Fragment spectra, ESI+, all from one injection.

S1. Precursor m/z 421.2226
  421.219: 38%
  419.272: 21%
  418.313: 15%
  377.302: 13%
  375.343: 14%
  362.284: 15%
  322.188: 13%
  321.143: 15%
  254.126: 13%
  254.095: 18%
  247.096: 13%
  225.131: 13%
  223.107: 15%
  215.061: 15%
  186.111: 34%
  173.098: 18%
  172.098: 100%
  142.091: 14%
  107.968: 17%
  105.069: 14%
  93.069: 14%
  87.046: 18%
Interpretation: Low-mass fragments fit 87.046 C4H7O2+. Retention time: 10.7 min.

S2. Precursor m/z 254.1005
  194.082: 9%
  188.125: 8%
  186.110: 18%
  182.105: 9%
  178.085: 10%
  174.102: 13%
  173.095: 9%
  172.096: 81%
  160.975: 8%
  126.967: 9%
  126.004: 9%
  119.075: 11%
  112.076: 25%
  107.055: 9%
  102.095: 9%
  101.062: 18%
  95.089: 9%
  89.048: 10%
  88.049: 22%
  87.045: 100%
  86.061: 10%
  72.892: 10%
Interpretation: Likely formula C10H17NO5 ([M+Na]+, ion C10H17NNaO5+). Likely class: Carboxylic acids and derivatives. A better scan would help confirm this. Estimated probability 0.75. Retention time: 10.8 min.
Peak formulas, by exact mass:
  86.061 = C4H8NO+ (loss of C6H9NaO4)
  87.045 = C4H7O2+ (loss of C6H10NNaO3)
  112.076 = C6H10NO+ (loss of C4H7NaO4)
  194.082 = C10H12NO3+ (loss of H5NaO2)
Possible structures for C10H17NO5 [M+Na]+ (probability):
  37% 2-[acetyl(2-acetyloxyethyl)amino]ethyl acetate, CC(=O)OCCN(CCOC(C)=O)C(C)=O
  63% something else

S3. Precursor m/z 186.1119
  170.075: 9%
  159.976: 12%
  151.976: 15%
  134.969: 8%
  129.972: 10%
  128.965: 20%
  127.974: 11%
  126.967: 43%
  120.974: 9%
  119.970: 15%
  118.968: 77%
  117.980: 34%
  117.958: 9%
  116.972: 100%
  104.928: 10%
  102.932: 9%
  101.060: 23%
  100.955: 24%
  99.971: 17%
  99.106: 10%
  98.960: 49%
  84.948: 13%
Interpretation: Reads as inorganic or metal-containing ion. A better scan would help confirm this. Estimated probability 0.78. Retention time: 11.2 min.

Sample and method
Source given for the study: environmental samples
Instrument: maXis
Preparation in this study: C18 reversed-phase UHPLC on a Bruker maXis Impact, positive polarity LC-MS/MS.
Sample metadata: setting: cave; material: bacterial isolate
Dataset: Cave Bacteria Metabolic Profiling
Tags: Cave Bacteria
